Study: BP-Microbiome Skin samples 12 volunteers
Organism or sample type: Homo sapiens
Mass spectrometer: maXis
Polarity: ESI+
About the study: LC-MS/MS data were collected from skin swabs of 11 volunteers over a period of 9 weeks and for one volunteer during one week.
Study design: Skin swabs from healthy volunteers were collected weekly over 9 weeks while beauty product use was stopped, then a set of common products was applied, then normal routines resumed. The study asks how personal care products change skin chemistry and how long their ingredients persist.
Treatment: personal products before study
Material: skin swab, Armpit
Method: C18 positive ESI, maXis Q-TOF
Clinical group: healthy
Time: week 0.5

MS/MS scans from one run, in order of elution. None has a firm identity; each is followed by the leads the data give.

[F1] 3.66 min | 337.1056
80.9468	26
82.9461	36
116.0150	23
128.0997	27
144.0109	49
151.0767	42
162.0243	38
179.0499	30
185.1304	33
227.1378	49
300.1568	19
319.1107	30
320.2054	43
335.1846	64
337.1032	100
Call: Best ion formula, uncertain: C18H18NaO5+. This ion alone may not settle the call. Some main peaks are unassigned, so the spectrum may be mixed.

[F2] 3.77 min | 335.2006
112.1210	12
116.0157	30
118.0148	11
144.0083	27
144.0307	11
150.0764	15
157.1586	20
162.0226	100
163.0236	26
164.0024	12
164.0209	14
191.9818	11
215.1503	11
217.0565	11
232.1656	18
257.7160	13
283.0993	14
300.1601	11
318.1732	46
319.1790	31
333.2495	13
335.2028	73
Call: Losses from the precursor: NH3 to 318.1732. Candidate ion formulas, none certain: C15H31N2O4S+ (score 0.57, explains 67%). Top candidate: [M+H]+ of C15H30N2O4S. If C15H31N2O4S+: fragment formulas: 318.1732 C15H28NO4S+, 300.1601 C15H26NO3S+, 164.0024 C4H6NO4S+, 162.0226 C5H8NO3S+, 157.1586 C10H21O+, 150.0764 C5H12NO4+, 118.0148 C3H4NO4+, 116.0157 C4H6NOS+.

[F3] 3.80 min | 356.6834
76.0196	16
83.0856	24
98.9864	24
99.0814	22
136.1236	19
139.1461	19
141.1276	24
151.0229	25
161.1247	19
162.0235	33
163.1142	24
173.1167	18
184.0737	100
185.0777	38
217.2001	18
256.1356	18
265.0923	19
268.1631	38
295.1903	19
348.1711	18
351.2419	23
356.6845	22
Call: Small ions: 99.0814 C6H11O+, 83.0856 C6H11+.

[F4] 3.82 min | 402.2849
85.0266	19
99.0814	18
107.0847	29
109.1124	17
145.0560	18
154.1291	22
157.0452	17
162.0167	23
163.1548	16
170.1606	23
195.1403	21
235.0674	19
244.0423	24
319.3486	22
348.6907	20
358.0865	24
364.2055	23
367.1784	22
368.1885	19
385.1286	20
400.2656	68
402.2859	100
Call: Small ions: 163.1548 C6H19N4O+, 99.0814 C6H11O+.

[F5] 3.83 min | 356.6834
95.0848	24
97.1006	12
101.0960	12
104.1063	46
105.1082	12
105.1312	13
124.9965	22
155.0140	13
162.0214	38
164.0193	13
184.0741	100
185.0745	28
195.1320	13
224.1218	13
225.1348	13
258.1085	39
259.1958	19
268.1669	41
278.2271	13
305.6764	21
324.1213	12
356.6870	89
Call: Small ions: 104.1063 C5H14NO+, 97.1006 C7H13+. Commonly read as 104.1063 (choline), though other structures fit.

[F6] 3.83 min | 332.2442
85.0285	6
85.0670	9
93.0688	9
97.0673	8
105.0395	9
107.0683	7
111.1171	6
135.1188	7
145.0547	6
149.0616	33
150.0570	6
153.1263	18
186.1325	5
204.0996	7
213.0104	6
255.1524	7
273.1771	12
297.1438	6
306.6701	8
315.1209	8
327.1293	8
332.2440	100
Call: Small ions: 111.1171 C8H15+, 85.0285 C4H5O2+.

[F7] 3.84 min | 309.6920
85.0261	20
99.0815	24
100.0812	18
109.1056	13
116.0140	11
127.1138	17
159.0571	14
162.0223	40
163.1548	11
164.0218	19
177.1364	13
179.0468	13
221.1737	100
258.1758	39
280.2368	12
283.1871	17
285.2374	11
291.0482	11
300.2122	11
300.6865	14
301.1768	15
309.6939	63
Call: Small ions: 99.0815 C6H11O+.

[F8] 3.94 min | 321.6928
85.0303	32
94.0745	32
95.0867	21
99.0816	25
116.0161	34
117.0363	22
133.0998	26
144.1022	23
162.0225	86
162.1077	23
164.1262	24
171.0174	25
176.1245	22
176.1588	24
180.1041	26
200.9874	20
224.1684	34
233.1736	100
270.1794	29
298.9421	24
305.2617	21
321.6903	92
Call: Small ions: 99.0816 C6H11O+, 95.0867 C7H11+.

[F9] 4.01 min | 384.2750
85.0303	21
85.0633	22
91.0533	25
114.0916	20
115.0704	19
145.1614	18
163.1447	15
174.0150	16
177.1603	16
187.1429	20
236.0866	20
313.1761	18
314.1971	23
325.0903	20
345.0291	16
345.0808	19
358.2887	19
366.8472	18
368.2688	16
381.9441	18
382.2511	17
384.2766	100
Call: Best ion formula, uncertain: C21H38NO5+. Some main peaks are unassigned, so the spectrum may be mixed.

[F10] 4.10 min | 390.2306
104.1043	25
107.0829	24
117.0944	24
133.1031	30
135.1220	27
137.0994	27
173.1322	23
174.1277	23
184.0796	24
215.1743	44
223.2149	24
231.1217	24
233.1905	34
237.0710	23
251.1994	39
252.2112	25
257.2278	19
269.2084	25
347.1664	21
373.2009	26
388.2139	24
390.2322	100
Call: Best ion formula, uncertain: C19H36NO5S+. This scan alone may not settle the call.

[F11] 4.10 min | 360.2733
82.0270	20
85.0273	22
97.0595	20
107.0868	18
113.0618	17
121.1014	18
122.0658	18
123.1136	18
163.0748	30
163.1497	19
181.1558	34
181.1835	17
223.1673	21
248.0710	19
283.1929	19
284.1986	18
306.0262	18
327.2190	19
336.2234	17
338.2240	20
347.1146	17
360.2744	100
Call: Small ions: 121.1014 C9H13+, 107.0868 C8H11+.

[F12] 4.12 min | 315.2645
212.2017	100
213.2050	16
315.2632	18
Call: Tentatively 2-[3-(decanoylamino)propyl-dimethylazaniumyl]acetate, CCCCCCCCCC(=O)NCCC[N+](C)(C)CC(=O)[O-] (C17H34N2O3, [M+H]+). Confidence 0.54.
Structure candidates for C17H34N2O3 [M+H]+, most likely first: 54% 2-[3-(decanoylamino)propyl-dimethylazaniumyl]acetate, CCCCCCCCCC(=O)NCCC[N+](C)(C)CC(=O)[O-]; 46% other
Assigned peaks: 315.2632 = C17H35N2O3+ (precursor); 212.2017 = C13H26NO+ loss of C4H9NO2

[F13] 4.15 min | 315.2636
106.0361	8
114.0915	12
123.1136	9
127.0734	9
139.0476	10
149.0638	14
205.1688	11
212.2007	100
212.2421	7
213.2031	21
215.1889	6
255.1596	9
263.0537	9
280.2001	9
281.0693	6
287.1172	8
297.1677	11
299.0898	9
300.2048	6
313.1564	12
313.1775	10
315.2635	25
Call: The ion is C17H35N2O3+. This scan alone may not settle the call. Confidence 0.97.
Structure candidates for C17H34N2O3 [M+H]+, most likely first: 48% 2-[3-(decanoylamino)propyl-dimethylazaniumyl]acetate, CCCCCCCCCC(=O)NCCC[N+](C)(C)CC(=O)[O-]; 52% other
Assigned peaks: 315.2635 = C17H35N2O3+ (precursor); 212.2007 = C13H26NO+ loss of C4H9NO2; 114.0915 = C6H12NO+

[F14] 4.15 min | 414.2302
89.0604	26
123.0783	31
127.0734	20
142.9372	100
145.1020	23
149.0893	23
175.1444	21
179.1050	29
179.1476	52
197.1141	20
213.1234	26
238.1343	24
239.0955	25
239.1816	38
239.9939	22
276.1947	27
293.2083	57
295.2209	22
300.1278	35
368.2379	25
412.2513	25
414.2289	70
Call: Small ions: 145.1020 C11H13+, 89.0604 C4H9O2+. Commonly read as 89.0604 (polyethylene glycol unit), though other structures fit.

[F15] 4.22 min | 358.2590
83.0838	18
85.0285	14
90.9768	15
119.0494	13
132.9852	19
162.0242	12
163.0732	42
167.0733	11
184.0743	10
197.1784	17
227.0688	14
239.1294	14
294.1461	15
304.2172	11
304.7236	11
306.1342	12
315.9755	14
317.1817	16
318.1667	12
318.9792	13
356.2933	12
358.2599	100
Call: Small ions: 85.0285 C4H5O2+.

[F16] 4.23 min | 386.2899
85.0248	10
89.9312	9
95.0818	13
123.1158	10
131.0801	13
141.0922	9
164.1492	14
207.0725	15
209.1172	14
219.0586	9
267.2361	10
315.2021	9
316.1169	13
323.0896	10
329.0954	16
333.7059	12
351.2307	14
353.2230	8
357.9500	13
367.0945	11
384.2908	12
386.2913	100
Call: Small ions: 141.0922 C8H13O2+, 131.0801 C5H11N2O2+.

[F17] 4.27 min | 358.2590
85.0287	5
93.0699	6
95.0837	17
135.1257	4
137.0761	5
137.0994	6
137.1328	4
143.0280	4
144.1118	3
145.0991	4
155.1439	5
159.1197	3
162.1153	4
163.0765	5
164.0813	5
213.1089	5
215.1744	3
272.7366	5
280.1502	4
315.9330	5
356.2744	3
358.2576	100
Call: Small ions: 155.1439 C10H19O+, 144.1118 C6H14N3O+, 137.1328 C10H17+, 93.0699 C7H9+, 85.0287 C4H5O2+.

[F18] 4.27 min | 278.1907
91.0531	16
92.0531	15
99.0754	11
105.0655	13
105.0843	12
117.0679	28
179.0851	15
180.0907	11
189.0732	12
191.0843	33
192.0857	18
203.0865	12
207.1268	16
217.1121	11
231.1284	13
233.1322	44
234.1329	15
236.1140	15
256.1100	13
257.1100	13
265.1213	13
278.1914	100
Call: The ion is C20H24N+. Some main peaks are unassigned, so the spectrum may be mixed.

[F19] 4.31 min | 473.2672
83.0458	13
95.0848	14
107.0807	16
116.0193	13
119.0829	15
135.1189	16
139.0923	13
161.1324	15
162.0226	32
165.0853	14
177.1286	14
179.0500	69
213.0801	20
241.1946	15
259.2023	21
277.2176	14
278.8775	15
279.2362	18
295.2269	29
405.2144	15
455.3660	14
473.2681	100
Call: Small ions: 161.1324 C12H17+, 107.0807 C3H11N2O2+.

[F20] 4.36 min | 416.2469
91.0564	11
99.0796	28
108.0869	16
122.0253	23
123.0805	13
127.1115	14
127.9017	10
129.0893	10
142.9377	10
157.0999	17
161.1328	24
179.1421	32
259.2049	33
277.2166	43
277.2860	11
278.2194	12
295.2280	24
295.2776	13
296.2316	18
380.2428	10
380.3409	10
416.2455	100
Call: Small ions: 161.1328 C12H17+.

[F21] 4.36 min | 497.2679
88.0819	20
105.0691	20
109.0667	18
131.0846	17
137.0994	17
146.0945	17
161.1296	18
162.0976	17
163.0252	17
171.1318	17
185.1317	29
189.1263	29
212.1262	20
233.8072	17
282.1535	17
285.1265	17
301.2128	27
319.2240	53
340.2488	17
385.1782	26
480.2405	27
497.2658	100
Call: [M+H]+ of C25H40N2O6S; a weak lead is LTD4, CCCCCC=CCC=CC=CC=CC(SCC(N)C(=O)NCC(=O)O)C(O)CCCC(=O)O or something close to it. Confidence 0.52.
Structure candidates for C25H40N2O6S [M+H]+, most likely first: 32% LTD4, CCCCCC=CCC=CC=CC=CC(SCC(N)C(=O)NCC(=O)O)C(O)CCCC(=O)O; 68% other
Assigned peaks: 497.2658 = C25H41N2O6S+ (precursor); 480.2405 = C25H38NO6S+ loss of NH3; 385.1782 = C18H29N2O5S+ loss of C7H12O; 340.2488 = C19H34NO4+ loss of C6H7NO2S; 301.2128 = C15H29N2O4+ loss of C10H12O2S; 285.1265 = C13H21N2O3S+; 282.1535 = C15H24NO2S+; 212.1262 = C11H18NO3+; 189.1263 = C13H17O+; 185.1317 = C14H17+; 161.1296 = C7H17N2O2+; 131.0846 = C10H11+; 105.0691 = C8H9+

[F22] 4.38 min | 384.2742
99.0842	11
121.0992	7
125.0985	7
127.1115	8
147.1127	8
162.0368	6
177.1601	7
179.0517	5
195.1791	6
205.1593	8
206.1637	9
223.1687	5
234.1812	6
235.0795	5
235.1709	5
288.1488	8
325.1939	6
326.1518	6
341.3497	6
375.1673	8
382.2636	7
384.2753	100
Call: Best ion formula, uncertain: C21H38NO5+. This scan alone may not settle the call.
